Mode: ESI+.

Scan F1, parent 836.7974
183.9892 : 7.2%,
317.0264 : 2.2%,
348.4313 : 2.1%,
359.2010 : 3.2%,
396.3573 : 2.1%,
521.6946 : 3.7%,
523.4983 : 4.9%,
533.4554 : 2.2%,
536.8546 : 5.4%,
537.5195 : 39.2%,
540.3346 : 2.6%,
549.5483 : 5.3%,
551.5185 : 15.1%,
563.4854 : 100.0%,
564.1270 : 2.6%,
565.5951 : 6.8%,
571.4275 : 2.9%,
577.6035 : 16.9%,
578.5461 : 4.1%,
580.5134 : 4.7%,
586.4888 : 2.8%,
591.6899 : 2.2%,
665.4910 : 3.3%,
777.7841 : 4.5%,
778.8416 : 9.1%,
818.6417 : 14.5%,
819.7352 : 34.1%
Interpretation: Tentative composition C53H106NO5+. Some main peaks are unassigned, so the spectrum may be mixed. tR 4313 s.

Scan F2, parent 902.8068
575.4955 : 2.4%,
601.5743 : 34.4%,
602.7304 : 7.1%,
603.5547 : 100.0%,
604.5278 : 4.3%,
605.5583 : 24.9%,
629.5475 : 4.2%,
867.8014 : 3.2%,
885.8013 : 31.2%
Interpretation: Tentative composition C57H108NO6+. Confidence 0.66. tR 4313 s.
Peaks:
  601.5743 C37H77O5+
  603.5547 C39H73NO3+•
  604.5278 C38H70NO4+
  629.5475 C41H73O4+

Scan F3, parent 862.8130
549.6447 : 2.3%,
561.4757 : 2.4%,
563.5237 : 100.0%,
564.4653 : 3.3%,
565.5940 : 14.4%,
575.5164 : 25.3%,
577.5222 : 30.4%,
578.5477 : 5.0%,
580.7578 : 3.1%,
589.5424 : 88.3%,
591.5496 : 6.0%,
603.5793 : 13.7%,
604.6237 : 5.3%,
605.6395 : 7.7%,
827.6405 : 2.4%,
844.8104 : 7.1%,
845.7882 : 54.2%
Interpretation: The ion is C55H108NO5+. tR 4313 s.

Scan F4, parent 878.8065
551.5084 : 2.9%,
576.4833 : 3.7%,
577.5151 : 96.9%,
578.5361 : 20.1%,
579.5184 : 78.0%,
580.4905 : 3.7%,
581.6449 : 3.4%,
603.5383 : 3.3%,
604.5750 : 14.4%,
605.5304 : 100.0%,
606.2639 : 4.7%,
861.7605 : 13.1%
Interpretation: The ion is C55H108NO6+. This scan alone may not settle the call. Confidence 0.95. tR 4316 s.
Peaks:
  577.5151 C37H69O4+

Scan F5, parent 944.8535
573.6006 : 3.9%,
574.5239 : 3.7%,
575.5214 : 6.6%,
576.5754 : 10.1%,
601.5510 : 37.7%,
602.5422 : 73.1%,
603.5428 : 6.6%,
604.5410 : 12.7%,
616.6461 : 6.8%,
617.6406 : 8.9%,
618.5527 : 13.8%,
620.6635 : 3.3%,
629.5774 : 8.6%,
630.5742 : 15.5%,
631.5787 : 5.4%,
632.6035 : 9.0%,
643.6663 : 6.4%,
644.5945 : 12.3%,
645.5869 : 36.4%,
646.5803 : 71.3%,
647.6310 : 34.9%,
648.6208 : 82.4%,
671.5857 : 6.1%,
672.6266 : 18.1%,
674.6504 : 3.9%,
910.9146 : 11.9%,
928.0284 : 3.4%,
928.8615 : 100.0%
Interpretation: Tentative composition C60H114NO6+. tR 4320 s.

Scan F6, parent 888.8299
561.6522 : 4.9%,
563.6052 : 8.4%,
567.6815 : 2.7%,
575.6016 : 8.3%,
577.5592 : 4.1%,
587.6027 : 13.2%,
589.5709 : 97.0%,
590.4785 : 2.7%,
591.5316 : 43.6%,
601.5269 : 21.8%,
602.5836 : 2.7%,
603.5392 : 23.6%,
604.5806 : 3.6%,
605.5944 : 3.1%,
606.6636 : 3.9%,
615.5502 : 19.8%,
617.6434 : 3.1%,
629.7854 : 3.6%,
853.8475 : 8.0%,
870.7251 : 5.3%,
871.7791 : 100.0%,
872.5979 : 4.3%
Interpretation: The ion is C57H110NO5+. Another ion of the same compound would help confirm this. tR 4321 s.

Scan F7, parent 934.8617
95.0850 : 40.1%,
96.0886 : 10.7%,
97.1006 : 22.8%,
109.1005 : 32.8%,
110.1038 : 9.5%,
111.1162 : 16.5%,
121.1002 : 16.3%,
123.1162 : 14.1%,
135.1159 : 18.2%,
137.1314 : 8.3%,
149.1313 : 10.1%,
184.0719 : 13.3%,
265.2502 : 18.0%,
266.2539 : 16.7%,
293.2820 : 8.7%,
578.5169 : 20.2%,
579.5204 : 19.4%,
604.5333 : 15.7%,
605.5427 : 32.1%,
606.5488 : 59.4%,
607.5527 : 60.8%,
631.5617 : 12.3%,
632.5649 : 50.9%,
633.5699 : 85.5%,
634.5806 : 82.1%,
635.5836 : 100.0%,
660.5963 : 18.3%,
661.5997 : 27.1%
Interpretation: Small ions: 149.1313 C11H17+, 137.1314 C10H17+, 135.1159 C10H15+, 123.1162 C9H15+, 121.1002 C9H13+, 111.1162 C8H15+, 109.1005 C8H13+, 97.1006 C7H13+, 95.0850 C7H11+. No confident formula. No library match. tR 4323 s.

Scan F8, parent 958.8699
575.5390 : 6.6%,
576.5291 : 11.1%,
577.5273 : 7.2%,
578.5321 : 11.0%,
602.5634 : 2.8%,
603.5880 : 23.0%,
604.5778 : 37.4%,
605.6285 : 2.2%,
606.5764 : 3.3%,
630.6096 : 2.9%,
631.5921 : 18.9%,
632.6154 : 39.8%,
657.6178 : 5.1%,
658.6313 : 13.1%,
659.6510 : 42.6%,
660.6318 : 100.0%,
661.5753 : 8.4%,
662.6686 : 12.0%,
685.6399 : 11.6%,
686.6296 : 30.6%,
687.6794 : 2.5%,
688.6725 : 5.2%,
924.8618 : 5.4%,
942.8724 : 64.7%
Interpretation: Tentative composition C61H116NO6+. tR 4326 s.

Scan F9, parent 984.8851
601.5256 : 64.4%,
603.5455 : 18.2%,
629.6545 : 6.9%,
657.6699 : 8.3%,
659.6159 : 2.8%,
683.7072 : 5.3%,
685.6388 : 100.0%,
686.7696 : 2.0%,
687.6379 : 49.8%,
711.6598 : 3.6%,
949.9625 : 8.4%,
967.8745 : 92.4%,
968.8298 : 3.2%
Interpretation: Tentative composition C63H118NO6+. tR 4330 s.

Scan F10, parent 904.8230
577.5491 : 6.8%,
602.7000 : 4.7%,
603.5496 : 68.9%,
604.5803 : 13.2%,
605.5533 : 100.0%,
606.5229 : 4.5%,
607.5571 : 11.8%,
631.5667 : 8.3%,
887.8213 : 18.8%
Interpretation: Tentative composition C57H110NO6+. tR 4332 s.

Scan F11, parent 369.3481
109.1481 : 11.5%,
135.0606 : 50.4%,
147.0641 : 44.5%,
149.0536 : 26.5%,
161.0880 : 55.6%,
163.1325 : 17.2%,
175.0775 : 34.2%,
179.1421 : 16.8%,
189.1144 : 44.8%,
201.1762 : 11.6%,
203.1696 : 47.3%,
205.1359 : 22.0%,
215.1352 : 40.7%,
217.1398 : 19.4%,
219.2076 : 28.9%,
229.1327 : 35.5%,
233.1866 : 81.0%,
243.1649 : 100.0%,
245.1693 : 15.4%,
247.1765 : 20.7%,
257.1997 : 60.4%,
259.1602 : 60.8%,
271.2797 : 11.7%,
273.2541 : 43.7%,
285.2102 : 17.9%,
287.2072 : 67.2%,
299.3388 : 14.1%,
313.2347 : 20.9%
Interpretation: The ion is C27H45+. This scan alone may not settle the call. Some main peaks are unassigned, so the spectrum may be mixed. tR 4333 s.

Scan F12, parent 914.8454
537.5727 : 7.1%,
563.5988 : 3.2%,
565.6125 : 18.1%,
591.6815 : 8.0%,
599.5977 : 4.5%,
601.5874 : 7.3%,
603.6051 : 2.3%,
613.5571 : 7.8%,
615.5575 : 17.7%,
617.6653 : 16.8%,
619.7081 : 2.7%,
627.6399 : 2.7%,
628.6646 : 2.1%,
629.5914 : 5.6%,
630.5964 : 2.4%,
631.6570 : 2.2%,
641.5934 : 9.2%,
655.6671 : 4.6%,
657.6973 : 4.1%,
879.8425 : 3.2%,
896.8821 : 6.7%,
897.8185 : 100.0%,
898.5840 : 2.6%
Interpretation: Tentative composition C59H112NO5+. tR 4337 s.
Peaks:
  601.5874 C41H77O2+
  897.8185 C59H109O5+ loss of NH3

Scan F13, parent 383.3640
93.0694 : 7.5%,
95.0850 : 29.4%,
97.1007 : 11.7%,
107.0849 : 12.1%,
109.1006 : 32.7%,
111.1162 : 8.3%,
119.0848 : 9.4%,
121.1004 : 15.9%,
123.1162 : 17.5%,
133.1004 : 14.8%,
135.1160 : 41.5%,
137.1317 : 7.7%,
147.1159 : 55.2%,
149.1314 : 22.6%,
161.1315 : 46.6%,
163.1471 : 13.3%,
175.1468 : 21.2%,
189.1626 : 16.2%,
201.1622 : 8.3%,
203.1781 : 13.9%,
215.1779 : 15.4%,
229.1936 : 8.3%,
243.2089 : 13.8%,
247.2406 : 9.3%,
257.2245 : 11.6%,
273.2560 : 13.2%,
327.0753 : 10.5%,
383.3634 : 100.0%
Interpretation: The ion is C28H47+. Class: Steroids and steroid derivatives. Confidence 1.00. tR 4340 s.
Candidates, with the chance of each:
  Campesterol, CC(C)C(C)CCC(C)C1CCC2C3CC=C4CC(O)CCC4(C)C3CCC12C as [M+H-H2O]+: 30%
  6alpha-hydroxycampestanol, CC(C)C(C)CCC(C)C1CCC2C3CC(O)C4CC(O)CCC4(C)C3CCC12C as [M+H-2H2O]+: 4%
  other: 66%
Peaks:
  93.0694 C7H9+
  95.0850 C7H11+
  97.1007 C7H13+
  107.0849 C8H11+
  109.1006 C8H13+
  111.1162 C8H15+
  119.0848 C9H11+
  121.1004 C9H13+
  123.1162 C9H15+
  133.1004 C10H13+
  135.1160 C10H15+
  137.1317 C10H17+
  147.1159 C11H15+
  149.1314 C11H17+
  161.1315 C12H17+
  163.1471 C12H19+
  175.1468 C13H19+
  189.1626 C14H21+
  201.1622 C15H21+
  203.1781 C15H23+
  215.1779 C16H23+
  229.1936 C17H25+
  243.2089 C18H27+
  247.2406 C18H31+
  257.2245 C19H29+
  273.2560 C20H33+
  383.3634 C28H47+ precursor

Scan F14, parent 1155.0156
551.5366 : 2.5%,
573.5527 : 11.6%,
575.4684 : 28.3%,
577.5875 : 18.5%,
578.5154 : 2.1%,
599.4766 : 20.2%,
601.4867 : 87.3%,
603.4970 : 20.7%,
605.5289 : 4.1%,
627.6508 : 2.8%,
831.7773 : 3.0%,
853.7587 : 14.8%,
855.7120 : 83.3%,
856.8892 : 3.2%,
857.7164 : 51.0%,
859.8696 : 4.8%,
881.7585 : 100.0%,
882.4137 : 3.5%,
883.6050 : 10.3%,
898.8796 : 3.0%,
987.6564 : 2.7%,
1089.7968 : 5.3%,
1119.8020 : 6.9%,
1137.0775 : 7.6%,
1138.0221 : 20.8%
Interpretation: Tentative composition C73H136NO8+. tR 4340 s.

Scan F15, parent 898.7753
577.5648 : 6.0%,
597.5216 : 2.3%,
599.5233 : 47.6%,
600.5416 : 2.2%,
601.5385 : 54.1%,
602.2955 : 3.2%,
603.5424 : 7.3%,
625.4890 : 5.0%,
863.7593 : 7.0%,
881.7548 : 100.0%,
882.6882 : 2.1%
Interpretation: Tentative composition C57H104NO6+. Confidence 0.59. tR 4343 s.
Peaks:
  577.5648 C42H73+
  599.5233 C39H69NO3+•
  881.7548 C57H101O6+ loss of NH3

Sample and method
Species: Mus musculus
Method: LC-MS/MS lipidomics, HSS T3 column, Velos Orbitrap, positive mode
Strain: C57BL/6J
Material: lung
Data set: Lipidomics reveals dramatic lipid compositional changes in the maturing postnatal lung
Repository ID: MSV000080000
